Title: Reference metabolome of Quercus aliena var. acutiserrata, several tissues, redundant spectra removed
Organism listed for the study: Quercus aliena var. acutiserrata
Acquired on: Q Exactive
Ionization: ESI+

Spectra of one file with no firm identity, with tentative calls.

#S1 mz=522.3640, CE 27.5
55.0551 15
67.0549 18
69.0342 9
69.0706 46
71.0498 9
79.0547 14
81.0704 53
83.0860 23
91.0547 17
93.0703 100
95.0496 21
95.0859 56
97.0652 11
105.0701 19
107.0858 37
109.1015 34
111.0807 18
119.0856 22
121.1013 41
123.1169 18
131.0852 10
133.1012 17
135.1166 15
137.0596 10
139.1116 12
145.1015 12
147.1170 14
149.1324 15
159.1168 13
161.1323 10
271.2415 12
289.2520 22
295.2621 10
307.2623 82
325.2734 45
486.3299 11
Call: Low-mass fragments fit 161.1323 C12H17+, 159.1168 C12H15+, 149.1324 C11H17+, 147.1170 C11H15+, 145.1015 C11H13+, 139.1116 C9H15O+, 135.1166 C10H15+, 133.1012 C10H13+, 131.0852 C10H11+, 123.1169 C9H15+, 121.1013 C9H13+, 119.0856 C9H11+, 111.0807 C7H11O+, 109.1015 C8H13+, 107.0858 C8H11+, 105.0701 C8H9+, 97.0652 C6H9O+, 95.0859 C7H11+, 95.0496 C6H7O+, 93.0703 C7H9+, 91.0547 C7H7+, 83.0860 C6H11+, 81.0704 C6H9+, 79.0547 C6H7+. Commonly read as 91.0547 (benzyl or tropylium), though other structures fit. No confident formula. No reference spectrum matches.

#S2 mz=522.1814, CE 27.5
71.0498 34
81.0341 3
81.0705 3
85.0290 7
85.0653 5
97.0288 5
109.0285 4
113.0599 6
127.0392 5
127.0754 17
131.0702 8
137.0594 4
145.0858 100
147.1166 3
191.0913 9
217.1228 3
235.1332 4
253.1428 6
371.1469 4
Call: Best ion formula, uncertain: C21H32NO14+.
Fragment ions: m/z 71.0498 C4H7O+; m/z 85.0290 C4H5O2+; m/z 85.0653 C5H9O+; m/z 97.0288 C5H5O2+; m/z 109.0285 C6H5O2+; m/z 113.0599 C6H9O2+; m/z 127.0392 C6H7O3+; m/z 127.0754 C7H11O2+; m/z 131.0702 C6H11O3+; m/z 137.0594 C8H9O2+; m/z 145.0858 C7H13O3+; m/z 191.0913 C8H15O5+; m/z 235.1332 C14H19O3+; m/z 253.1428 C14H21O4+

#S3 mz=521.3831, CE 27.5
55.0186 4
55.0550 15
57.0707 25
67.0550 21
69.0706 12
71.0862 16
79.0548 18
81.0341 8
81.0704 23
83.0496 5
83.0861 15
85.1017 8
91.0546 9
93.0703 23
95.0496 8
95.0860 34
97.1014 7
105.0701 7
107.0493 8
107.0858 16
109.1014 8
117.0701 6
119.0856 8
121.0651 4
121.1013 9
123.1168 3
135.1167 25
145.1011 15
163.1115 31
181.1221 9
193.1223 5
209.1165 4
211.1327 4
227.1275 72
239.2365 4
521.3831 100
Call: Best ion formula, uncertain: C31H53O6+.
Fragment ions: m/z 55.0186 C3H3O+; m/z 55.0550 C4H7+; m/z 57.0707 C4H9+; m/z 67.0550 C5H7+; m/z 69.0706 C5H9+; m/z 71.0862 C5H11+; m/z 79.0548 C6H7+; m/z 81.0341 C5H5O+; m/z 81.0704 C6H9+; m/z 83.0496 C5H7O+; m/z 83.0861 C6H11+; m/z 85.1017 C6H13+; m/z 91.0546 C7H7+; m/z 93.0703 C7H9+; m/z 95.0496 C6H7O+; m/z 95.0860 C7H11+; m/z 97.1014 C7H13+; m/z 105.0701 C8H9+; m/z 107.0493 C7H7O+; m/z 107.0858 C8H11+; m/z 109.1014 C8H13+; m/z 117.0701 C9H9+; m/z 119.0856 C9H11+; m/z 121.0651 C8H9O+; m/z 121.1013 C9H13+; m/z 123.1168 C9H15+; m/z 135.1167 C10H15+; m/z 145.1011 C11H13+; m/z 163.1115 C11H15O+; m/z 181.1221 C11H17O2+; m/z 193.1223 C12H17O2+; m/z 209.1165 C12H17O3+; m/z 211.1327 C12H19O3+; m/z 227.1275 C12H19O4+; m/z 239.2365 C16H31O+; m/z 521.3831 C31H53O6+ precursor

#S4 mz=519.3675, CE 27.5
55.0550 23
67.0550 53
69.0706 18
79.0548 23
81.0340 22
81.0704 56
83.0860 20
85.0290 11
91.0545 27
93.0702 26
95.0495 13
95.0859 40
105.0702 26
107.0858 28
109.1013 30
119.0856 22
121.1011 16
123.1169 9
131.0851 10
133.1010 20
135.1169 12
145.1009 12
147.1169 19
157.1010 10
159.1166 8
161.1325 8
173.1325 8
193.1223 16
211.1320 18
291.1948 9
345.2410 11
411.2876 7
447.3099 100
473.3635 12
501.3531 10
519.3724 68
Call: Precursor loses CH2O2 to 473.3635. Low-mass fragments fit 173.1325 C13H17+, 161.1325 C12H17+, 159.1166 C12H15+, 157.1010 C12H13+, 147.1169 C11H15+, 145.1009 C11H13+, 135.1169 C10H15+, 133.1010 C10H13+, 123.1169 C9H15+, 121.1011 C9H13+, 119.0856 C9H11+, 109.1013 C8H13+, 107.0858 C8H11+, 105.0702 C8H9+, 95.0859 C7H11+, 95.0495 C6H7O+, 93.0702 C7H9+, 91.0545 C7H7+, 85.0290 C4H5O2+, 83.0860 C6H11+, 81.0704 C6H9+, 81.0340 C5H5O+, 79.0548 C6H7+. Commonly read as 91.0545 (benzyl or tropylium), though other structures fit. No confident formula. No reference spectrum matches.

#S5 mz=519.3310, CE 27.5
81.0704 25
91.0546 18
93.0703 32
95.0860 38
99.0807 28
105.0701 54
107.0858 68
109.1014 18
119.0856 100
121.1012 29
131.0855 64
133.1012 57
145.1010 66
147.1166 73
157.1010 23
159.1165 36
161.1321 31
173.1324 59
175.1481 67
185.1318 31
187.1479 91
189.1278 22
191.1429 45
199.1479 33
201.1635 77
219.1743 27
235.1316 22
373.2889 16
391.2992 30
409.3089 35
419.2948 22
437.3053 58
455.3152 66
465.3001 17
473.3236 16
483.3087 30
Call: Tentatively CC1(C)CCC2(C(=O)O)CCC3(C)C(=CCC4C5(C)CC(O)C(O)C(C)(C(=O)O)C5CCC43C)C2C1O or a related isomer (C30H46O7, [M+H]+). Likely class: Prenol lipids.
Fragment ions: m/z 81.0704 C6H9+; m/z 91.0546 C7H7+; m/z 93.0703 C7H9+; m/z 95.0860 C7H11+; m/z 99.0807 C6H11O+; m/z 105.0701 C8H9+; m/z 107.0858 C8H11+; m/z 109.1014 C8H13+; m/z 119.0856 C9H11+; m/z 121.1012 C9H13+; m/z 131.0855 C10H11+; m/z 133.1012 C10H13+; m/z 145.1010 C11H13+; m/z 147.1166 C11H15+; m/z 157.1010 C12H13+; m/z 159.1165 C12H15+; m/z 161.1321 C12H17+; m/z 173.1324 C13H17+; m/z 175.1481 C13H19+; m/z 185.1318 C14H17+; m/z 187.1479 C14H19+; m/z 189.1278 C13H17O+; m/z 191.1429 C13H19O+; m/z 199.1479 C15H19+; m/z 201.1635 C15H21+; m/z 219.1743 C15H23O+; m/z 373.2889 C28H37+ (loss of C2H10O7); m/z 391.2992 C28H39O+ (loss of C2H8O6); m/z 419.2948 C29H39O2+ (loss of CH8O5); m/z 437.3053 C29H41O3+ (loss of CH6O4); m/z 455.3152 C29H43O4+ (loss of CH2O2 + H2O); m/z 465.3001 C30H41O4+ (loss of 3 H2O)

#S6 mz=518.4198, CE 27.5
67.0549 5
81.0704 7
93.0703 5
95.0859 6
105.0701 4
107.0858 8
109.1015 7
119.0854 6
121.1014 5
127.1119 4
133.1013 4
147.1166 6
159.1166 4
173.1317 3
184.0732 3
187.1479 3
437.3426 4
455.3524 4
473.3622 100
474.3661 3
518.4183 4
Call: Best ion formula, uncertain: C32H56NO4+.
Fragment ions: m/z 67.0549 C5H7+; m/z 81.0704 C6H9+; m/z 93.0703 C7H9+; m/z 95.0859 C7H11+; m/z 107.0858 C8H11+; m/z 109.1015 C8H13+; m/z 119.0854 C9H11+; m/z 121.1014 C9H13+; m/z 133.1013 C10H13+; m/z 147.1166 C11H15+; m/z 159.1166 C12H15+; m/z 473.3622 C30H49O4+ (loss of C2H7N); m/z 518.4183 C32H56NO4+ precursor

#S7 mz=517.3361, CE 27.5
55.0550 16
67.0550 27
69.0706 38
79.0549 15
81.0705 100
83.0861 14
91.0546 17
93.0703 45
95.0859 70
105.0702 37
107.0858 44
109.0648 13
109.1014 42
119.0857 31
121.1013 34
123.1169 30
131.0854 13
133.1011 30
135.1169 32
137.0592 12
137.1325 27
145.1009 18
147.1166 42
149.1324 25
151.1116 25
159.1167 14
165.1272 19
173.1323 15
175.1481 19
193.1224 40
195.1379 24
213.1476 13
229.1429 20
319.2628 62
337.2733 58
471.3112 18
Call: Best ion formula, uncertain: C27H49O9+.
Fragment ions: m/z 55.0550 C4H7+; m/z 67.0550 C5H7+; m/z 69.0706 C5H9+; m/z 79.0549 C6H7+; m/z 81.0705 C6H9+; m/z 83.0861 C6H11+; m/z 91.0546 C7H7+; m/z 93.0703 C7H9+; m/z 95.0859 C7H11+; m/z 105.0702 C8H9+; m/z 107.0858 C8H11+; m/z 109.0648 C7H9O+; m/z 109.1014 C8H13+; m/z 119.0857 C9H11+; m/z 121.1013 C9H13+; m/z 123.1169 C9H15+; m/z 131.0854 C10H11+; m/z 133.1011 C10H13+; m/z 135.1169 C10H15+; m/z 137.0592 C8H9O2+; m/z 137.1325 C10H17+; m/z 145.1009 C11H13+; m/z 147.1166 C11H15+; m/z 149.1324 C11H17+; m/z 151.1116 C10H15O+; m/z 159.1167 C12H15+; m/z 165.1272 C11H17O+; m/z 173.1323 C13H17+; m/z 175.1481 C13H19+; m/z 193.1224 C12H17O2+; m/z 195.1379 C12H19O2+; m/z 229.1429 C12H21O4+; m/z 319.2628 C21H35O2+ (loss of C6H14O7); m/z 337.2733 C21H37O3+ (loss of C6H12O6)

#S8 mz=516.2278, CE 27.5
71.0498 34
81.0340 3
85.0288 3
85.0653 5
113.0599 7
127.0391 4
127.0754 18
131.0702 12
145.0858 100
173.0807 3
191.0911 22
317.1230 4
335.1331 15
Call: Likely formula C20H34O14 ([M+NH4]+, ion C20H38NO14+).
Structure candidates for C20H34O14 [M+NH4]+, most likely first: CC1CC(OC2C(OC3C(C)OC(C(=O)O)C(O)C3O)OC(CO)C(O)C2O)C(O)C(O)C1O, p=0.38; CC1OC(C)C(OC2OC(COC=C3OC(CO)C(O)C(O)C3O)C(O)C(O)C2O)C(O)C1O, p=0.13; CC(CC(=O)OCC1OC(OC(C)CC(=O)O)C(O)C(O)C1O)OC1OC(C)C(O)C(O)C1O, p=0.04; none of these, p=0.45
Fragment ions: m/z 71.0498 C4H7O+; m/z 85.0653 C5H9O+; m/z 113.0599 C6H9O2+; m/z 127.0754 C7H11O2+; m/z 131.0702 C6H11O3+; m/z 145.0858 C7H13O3+; m/z 191.0911 C8H15O5+; m/z 335.1331 C14H23O9+ (loss of C6H15NO5)

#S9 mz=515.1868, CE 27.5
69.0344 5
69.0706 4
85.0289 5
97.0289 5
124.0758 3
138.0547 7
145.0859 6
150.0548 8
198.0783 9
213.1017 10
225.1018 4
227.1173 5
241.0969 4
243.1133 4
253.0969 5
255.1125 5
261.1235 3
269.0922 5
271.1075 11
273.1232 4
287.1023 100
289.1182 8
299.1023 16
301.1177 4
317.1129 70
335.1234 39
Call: Precursor loses C6H12O6 to 335.1234. Ranked ion formulas (unconfirmed): C22H31N2O12+ (87% of fragment height). If right, neutral C22H30N2O12, [M+H]+. Assuming C22H31N2O12+: fragments: 335.1234 C16H19N2O6+, 317.1129 C16H17N2O5+, 289.1182 C15H17N2O4+, 287.1023 C15H15N2O4+, 273.1232 C15H17N2O3+, 271.1075 C15H15N2O3+, 269.0922 C15H13N2O3+, 255.1125 C15H15N2O2+, 253.0969 C15H13N2O2+, 241.0969 C14H13N2O2+, 227.1173 C14H15N2O+, 213.1017 C13H13N2O+, 150.0548 C8H8NO2+, 145.0859 C7H13O3+, 138.0547 C7H8NO2+, 97.0289 C5H5O2+, 85.0289 C4H5O2+, 69.0706 C5H9+, 69.0344 C4H5O+. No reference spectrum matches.

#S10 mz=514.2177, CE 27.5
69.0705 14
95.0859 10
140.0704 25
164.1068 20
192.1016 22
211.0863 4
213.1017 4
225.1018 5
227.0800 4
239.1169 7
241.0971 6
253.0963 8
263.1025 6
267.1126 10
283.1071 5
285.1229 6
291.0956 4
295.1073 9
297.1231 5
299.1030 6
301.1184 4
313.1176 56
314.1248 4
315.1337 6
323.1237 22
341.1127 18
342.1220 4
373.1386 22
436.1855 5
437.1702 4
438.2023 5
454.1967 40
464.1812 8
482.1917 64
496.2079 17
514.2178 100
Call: Likely formula C26H31N3O8 ([M+H]+, ion C26H32N3O8+). Likely class: Tetrapyrroles and derivatives.
Fragment ions: m/z 69.0705 C5H9+; m/z 95.0859 C7H11+; m/z 140.0704 C7H10NO2+; m/z 164.1068 C10H14NO+; m/z 192.1016 C11H14NO2+; m/z 211.0863 C13H11N2O+; m/z 213.1017 C13H13N2O+; m/z 225.1018 C14H13N2O+; m/z 241.0971 C14H13N2O2+; m/z 263.1025 C13H15N2O4+; m/z 267.1126 C16H15N2O2+; m/z 283.1071 C16H15N2O3+; m/z 285.1229 C16H17N2O3+; m/z 295.1073 C17H15N2O3+; m/z 297.1231 C17H17N2O3+; m/z 299.1030 C16H15N2O4+; m/z 301.1184 C16H17N2O4+; m/z 313.1176 C17H17N2O4+; m/z 314.1248 C14H20NO7+; m/z 315.1337 C17H19N2O4+ (loss of C9H13NO4); m/z 323.1237 C15H19N2O6+ (loss of C11H13NO2); m/z 341.1127 C18H17N2O5+ (loss of C8H15NO3); m/z 373.1386 C19H21N2O6+ (loss of C7H11NO2); m/z 437.1702 C24H25N2O6+ (loss of C2H7NO2); m/z 438.2023 C24H28N3O5+ (loss of C2H4O3); m/z 454.1967 C24H28N3O6+ (loss of C2H4O2); m/z 464.1812 C25H26N3O6+ (loss of CH6O2); m/z 482.1917 C25H28N3O7+ (loss of CH4O); m/z 496.2079 C26H30N3O7+ (loss of H2O); m/z 514.2178 C26H32N3O8+ precursor

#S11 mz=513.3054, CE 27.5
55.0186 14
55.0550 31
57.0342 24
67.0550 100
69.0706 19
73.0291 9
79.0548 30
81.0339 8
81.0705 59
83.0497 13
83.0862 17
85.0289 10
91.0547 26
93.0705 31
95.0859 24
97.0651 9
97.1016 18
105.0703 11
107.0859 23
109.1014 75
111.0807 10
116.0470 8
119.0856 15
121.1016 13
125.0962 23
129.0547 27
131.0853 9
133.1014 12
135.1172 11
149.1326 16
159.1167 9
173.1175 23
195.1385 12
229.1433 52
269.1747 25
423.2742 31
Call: Likely formula C27H44O9 ([M+H]+, ion C27H45O9+).
Fragment ions: m/z 55.0186 C3H3O+; m/z 55.0550 C4H7+; m/z 57.0342 C3H5O+; m/z 67.0550 C5H7+; m/z 69.0706 C5H9+; m/z 73.0291 C3H5O2+; m/z 79.0548 C6H7+; m/z 81.0339 C5H5O+; m/z 81.0705 C6H9+; m/z 83.0497 C5H7O+; m/z 83.0862 C6H11+; m/z 85.0289 C4H5O2+; m/z 91.0547 C7H7+; m/z 93.0705 C7H9+; m/z 95.0859 C7H11+; m/z 97.0651 C6H9O+; m/z 97.1016 C7H13+; m/z 105.0703 C8H9+; m/z 107.0859 C8H11+; m/z 109.1014 C8H13+; m/z 111.0807 C7H11O+; m/z 119.0856 C9H11+; m/z 121.1016 C9H13+; m/z 125.0962 C8H13O+; m/z 129.0547 C6H9O3+; m/z 131.0853 C10H11+; m/z 133.1014 C10H13+; m/z 135.1172 C10H15+; m/z 149.1326 C11H17+; m/z 159.1167 C12H15+; m/z 173.1175 C9H17O3+; m/z 195.1385 C12H19O2+; m/z 229.1433 C12H21O4+; m/z 269.1747 C15H25O4+; m/z 423.2742 C24H39O6+ (loss of C3H6O3)

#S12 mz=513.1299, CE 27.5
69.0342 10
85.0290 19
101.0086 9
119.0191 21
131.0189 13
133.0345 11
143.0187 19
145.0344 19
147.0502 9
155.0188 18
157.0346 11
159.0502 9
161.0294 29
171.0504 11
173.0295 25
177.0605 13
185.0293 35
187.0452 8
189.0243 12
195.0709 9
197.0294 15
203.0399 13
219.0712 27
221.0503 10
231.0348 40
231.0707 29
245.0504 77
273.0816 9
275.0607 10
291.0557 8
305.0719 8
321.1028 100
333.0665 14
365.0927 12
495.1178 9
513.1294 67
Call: Precursor loses C6H12O6 to 333.0665, C12H20O10 to 189.0243. Low-mass fragments fit 85.0290 C4H5O2+. Ranked ion formulas (unconfirmed): C23H26N2NaO8S+ (95% of fragment height). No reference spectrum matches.

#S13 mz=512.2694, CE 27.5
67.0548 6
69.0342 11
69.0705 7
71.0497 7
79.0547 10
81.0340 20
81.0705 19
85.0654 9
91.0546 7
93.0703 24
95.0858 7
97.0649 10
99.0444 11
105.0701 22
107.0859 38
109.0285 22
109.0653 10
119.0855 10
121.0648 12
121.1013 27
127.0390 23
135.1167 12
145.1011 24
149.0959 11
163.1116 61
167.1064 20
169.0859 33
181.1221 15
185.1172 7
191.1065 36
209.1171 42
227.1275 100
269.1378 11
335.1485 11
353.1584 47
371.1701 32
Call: Best ion formula, uncertain: C22H42NO12+. The call may need more than this one scan.
Fragment ions: m/z 67.0548 C5H7+; m/z 69.0342 C4H5O+; m/z 69.0705 C5H9+; m/z 71.0497 C4H7O+; m/z 79.0547 C6H7+; m/z 81.0340 C5H5O+; m/z 81.0705 C6H9+; m/z 85.0654 C5H9O+; m/z 91.0546 C7H7+; m/z 93.0703 C7H9+; m/z 95.0858 C7H11+; m/z 97.0649 C6H9O+; m/z 99.0444 C5H7O2+; m/z 105.0701 C8H9+; m/z 107.0859 C8H11+; m/z 109.0285 C6H5O2+; m/z 109.0653 C7H9O+; m/z 119.0855 C9H11+; m/z 121.0648 C8H9O+; m/z 121.1013 C9H13+; m/z 127.0390 C6H7O3+; m/z 135.1167 C10H15+; m/z 145.1011 C11H13+; m/z 149.0959 C10H13O+; m/z 163.1116 C11H15O+; m/z 167.1064 C10H15O2+; m/z 169.0859 C9H13O3+; m/z 181.1221 C11H17O2+; m/z 185.1172 C10H17O3+; m/z 191.1065 C12H15O2+; m/z 209.1171 C12H17O3+; m/z 227.1275 C12H19O4+; m/z 269.1378 C14H21O5+

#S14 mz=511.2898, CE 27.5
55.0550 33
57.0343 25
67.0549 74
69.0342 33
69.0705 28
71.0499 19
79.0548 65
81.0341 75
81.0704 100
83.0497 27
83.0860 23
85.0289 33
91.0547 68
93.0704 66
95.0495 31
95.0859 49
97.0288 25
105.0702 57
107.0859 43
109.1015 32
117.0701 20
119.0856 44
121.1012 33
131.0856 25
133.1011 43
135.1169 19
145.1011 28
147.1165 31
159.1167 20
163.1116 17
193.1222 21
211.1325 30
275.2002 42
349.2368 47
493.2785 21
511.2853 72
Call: Precursor loses C6H10O5 to 349.2368. Low-mass fragments fit 163.1116 C11H15O+, 159.1167 C12H15+, 147.1165 C11H15+, 145.1011 C11H13+, 135.1169 C10H15+, 133.1011 C10H13+, 131.0856 C10H11+, 121.1012 C9H13+, 119.0856 C9H11+, 117.0701 C9H9+, 109.1015 C8H13+, 107.0859 C8H11+, 105.0702 C8H9+, 97.0288 C5H5O2+, 95.0859 C7H11+, 95.0495 C6H7O+, 93.0704 C7H9+, 91.0547 C7H7+, 85.0289 C4H5O2+, 83.0860 C6H11+, 83.0497 C5H7O+, 81.0704 C6H9+, 81.0341 C5H5O+, 79.0548 C6H7+. Commonly read as 91.0547 (benzyl or tropylium), though other structures fit. No confident formula. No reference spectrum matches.

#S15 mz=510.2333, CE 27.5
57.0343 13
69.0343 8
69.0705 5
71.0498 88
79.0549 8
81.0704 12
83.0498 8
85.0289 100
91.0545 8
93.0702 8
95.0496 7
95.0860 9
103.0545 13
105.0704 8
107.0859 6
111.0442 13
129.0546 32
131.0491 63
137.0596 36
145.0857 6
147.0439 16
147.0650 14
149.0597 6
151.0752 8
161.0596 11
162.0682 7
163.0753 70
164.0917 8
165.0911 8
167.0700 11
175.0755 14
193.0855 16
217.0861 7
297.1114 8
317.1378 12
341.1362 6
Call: Tentatively COc1cc(C2Oc3cc(CCCO)ccc3OC2COC2OC(C)C(O)C(O)C2O)ccc1O or a related isomer (C25H32O10, [M+NH4]+).
Structure candidates for C25H32O10 [M+NH4]+, most likely first: Massonianoside B, COc1cc(C2Oc3c(O)cc(CCCO)cc3C2CO)ccc1OC1OC(C)C(O)C(O)C1O, p=0.21; COc1cc(C2Oc3cc(CCCO)ccc3OC2COC2OC(C)C(O)C(O)C2O)ccc1O, p=0.06; COc1cc(C2Oc3ccc(CCCOC4OC(C)C(O)C(O)C4O)cc3OC2CO)ccc1O, p=0.04; COc1cc(C2Oc3cc(CCCOC4OC(C)C(O)C(O)C4O)ccc3OC2CO)ccc1O, p=0.04; none of these, p=0.65
Fragment ions: m/z 57.0343 C3H5O+; m/z 69.0343 C4H5O+; m/z 69.0705 C5H9+; m/z 71.0498 C4H7O+; m/z 79.0549 C6H7+; m/z 81.0704 C6H9+; m/z 83.0498 C5H7O+; m/z 85.0289 C4H5O2+; m/z 91.0545 C7H7+; m/z 93.0702 C7H9+; m/z 95.0496 C6H7O+; m/z 95.0860 C7H11+; m/z 103.0545 C8H7+; m/z 105.0704 C8H9+; m/z 107.0859 C8H11+; m/z 111.0442 C6H7O2+; m/z 129.0546 C6H9O3+; m/z 131.0491 C9H7O+; m/z 137.0596 C8H9O2+; m/z 145.0857 C7H13O3+; m/z 147.0439 C9H7O2+; m/z 147.0650 C6H11O4+; m/z 149.0597 C9H9O2+; m/z 151.0752 C9H11O2+; m/z 161.0596 C10H9O2+; m/z 163.0753 C10H11O2+; m/z 164.0917 C6H14NO4+; m/z 165.0911 C10H13O2+; m/z 167.0700 C9H11O3+; m/z 175.0755 C11H11O2+; m/z 193.0855 C11H13O3+; m/z 217.0861 C13H13O3+; m/z 317.1378 C18H21O5+ (loss of C7H15NO5)
